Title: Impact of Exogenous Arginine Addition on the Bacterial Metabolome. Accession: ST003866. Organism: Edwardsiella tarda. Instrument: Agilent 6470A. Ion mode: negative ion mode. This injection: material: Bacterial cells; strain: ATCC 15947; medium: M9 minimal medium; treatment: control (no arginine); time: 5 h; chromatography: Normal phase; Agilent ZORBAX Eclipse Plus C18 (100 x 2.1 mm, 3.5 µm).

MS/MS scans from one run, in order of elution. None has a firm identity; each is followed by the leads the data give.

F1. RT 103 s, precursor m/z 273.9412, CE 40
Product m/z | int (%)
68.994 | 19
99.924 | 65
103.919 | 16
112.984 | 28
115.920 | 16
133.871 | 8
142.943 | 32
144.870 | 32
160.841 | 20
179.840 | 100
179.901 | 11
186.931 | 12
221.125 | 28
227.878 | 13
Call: Likely inorganic or metal-containing ion. The spectrum may be mixed.

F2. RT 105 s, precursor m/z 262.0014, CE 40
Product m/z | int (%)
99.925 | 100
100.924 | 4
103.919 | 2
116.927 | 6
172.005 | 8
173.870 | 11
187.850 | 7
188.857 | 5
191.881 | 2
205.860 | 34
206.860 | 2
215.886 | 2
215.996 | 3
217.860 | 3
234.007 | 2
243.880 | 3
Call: Likely inorganic or metal-containing ion. The spectrum may be mixed.

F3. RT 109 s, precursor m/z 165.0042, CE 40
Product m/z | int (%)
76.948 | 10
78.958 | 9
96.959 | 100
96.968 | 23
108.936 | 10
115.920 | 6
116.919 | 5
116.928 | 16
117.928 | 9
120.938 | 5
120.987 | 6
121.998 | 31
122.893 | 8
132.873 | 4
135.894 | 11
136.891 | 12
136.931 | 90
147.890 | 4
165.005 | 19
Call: Likely inorganic or metal-containing ion. The spectrum may be mixed.

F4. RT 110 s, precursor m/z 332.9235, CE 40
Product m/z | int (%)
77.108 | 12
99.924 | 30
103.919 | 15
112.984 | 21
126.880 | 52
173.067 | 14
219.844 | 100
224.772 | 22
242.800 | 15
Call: Likely inorganic or metal-containing ion. The spectrum may be mixed.

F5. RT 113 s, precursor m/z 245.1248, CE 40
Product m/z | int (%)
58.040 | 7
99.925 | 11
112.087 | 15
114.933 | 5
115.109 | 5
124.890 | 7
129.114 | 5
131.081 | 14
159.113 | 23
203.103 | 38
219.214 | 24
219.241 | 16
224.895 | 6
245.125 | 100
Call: C9H17N4O4-; most likely C9H18N4O4 as [M-H]-. No structure assigned. Likely class: Carboxylic acids and derivatives.
Candidates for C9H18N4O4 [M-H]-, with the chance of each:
  Octopine, CC(NC(CCCNC(=N)N)C(=O)O)C(=O)O (25%)
  CC(O)C(=O)NC(CCCNC(=N)N)C(=O)O (in silico) (14%)
  5-carbamimidamido-2-(2-carboxyethylamino)pentanoic acid, N=C(N)NCCCC(NCCC(=O)O)C(=O)O (7%)
  other (54%)

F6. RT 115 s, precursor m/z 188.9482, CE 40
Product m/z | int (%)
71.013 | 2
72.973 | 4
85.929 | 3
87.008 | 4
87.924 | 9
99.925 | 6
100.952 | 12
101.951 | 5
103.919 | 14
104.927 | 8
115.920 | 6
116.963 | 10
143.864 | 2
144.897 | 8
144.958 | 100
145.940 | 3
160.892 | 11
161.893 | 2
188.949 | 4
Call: Likely inorganic or metal-containing ion.

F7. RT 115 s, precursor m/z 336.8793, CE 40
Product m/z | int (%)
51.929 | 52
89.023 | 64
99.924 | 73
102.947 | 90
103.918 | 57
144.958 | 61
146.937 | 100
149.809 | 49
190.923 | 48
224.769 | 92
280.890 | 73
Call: Likely inorganic or metal-containing ion. The spectrum may be mixed.

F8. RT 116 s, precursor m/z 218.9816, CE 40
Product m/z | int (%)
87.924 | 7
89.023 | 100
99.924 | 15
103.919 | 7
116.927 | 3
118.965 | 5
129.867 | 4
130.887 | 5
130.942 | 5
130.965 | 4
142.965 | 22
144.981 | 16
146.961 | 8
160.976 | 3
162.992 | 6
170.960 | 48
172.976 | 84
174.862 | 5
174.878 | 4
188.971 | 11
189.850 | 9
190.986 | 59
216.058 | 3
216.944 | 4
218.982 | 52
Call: Likely inorganic or metal-containing ion.

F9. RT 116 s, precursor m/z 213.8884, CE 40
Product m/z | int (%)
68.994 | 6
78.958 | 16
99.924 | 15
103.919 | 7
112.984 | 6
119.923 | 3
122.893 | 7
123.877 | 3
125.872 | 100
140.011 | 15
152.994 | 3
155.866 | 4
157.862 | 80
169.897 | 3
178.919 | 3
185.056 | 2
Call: Likely inorganic or metal-containing ion.

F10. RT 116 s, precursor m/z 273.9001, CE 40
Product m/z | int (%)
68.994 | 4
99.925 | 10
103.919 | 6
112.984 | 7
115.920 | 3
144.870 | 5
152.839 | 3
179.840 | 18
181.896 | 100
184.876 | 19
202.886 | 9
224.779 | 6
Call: Likely inorganic or metal-containing ion. The spectrum may be mixed.

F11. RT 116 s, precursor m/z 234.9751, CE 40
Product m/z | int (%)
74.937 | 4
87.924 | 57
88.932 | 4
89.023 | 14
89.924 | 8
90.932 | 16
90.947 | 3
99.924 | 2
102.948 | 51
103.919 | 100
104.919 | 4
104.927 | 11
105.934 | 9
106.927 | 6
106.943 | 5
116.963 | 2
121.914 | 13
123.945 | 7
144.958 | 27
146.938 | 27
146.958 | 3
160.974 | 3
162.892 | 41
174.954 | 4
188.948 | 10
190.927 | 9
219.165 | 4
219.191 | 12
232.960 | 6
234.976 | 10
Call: Likely inorganic or metal-containing ion. The spectrum may be mixed.

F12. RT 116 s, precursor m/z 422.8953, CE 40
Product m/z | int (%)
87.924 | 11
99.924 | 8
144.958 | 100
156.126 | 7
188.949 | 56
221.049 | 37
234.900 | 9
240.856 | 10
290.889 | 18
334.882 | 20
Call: Likely inorganic or metal-containing ion.

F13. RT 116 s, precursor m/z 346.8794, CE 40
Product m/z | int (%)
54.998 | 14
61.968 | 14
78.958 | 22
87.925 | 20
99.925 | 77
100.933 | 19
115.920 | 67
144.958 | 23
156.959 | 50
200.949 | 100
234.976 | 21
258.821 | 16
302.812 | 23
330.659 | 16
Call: Likely inorganic or metal-containing ion. The spectrum may be mixed.

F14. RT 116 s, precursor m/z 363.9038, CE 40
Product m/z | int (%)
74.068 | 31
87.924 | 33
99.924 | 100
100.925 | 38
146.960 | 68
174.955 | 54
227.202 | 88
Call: Likely inorganic or metal-containing ion.

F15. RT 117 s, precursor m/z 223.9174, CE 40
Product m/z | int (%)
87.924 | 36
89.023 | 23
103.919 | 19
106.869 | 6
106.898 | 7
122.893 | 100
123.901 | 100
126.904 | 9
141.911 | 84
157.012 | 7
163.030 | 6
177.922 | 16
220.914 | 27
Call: Likely inorganic or metal-containing ion.

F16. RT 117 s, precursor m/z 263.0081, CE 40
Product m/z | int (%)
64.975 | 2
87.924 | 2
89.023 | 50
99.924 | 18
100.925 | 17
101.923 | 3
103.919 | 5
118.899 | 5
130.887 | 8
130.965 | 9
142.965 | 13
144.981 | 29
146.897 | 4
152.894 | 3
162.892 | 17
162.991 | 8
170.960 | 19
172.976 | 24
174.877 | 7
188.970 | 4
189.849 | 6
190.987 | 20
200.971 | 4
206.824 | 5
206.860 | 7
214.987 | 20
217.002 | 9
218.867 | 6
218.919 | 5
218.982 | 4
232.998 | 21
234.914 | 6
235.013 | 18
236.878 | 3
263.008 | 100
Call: Likely inorganic or metal-containing ion.
